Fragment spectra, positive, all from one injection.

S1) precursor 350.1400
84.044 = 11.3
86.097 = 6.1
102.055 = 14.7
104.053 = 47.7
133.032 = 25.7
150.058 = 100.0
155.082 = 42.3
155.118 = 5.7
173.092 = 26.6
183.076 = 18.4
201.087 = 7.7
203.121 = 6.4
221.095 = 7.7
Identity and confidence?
[M+H]+ of C13H23N3O6S; a weak lead is Glu-Ala-Met, CSCCC(NC(=O)C(C)NC(=O)C(N)CCC(=O)O)C(=O)O or something close to it. Confidence 0.63. tR 0.6 min.
Ranked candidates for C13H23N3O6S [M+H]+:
  Glu-Ala-Met, CSCCC(NC(=O)C(C)NC(=O)C(N)CCC(=O)O)C(=O)O: 63%
  other: 37%

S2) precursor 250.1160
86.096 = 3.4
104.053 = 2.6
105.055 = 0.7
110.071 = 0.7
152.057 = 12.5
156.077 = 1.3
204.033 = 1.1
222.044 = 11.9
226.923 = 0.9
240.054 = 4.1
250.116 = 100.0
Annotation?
Best ion formula, uncertain: C10H17N3NaO3+. This ion alone may not settle the call. tR 0.7 min.

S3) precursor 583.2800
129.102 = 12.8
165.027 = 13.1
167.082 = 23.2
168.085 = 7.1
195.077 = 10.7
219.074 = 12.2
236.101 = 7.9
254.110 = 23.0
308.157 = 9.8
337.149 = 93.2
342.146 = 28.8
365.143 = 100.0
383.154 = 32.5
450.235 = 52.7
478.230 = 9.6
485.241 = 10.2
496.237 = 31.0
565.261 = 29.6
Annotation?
Small ions: 167.082 C8H11N2O2+, 129.102 C6H13N2O+. tR 1.2 min.

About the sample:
Organisms in the study include: Pseudomonas, Bacillus
Mass spectrometer: Q Exactive
Medium: LB
Time: 24 hours
Dataset: Pseud Bac timecourse
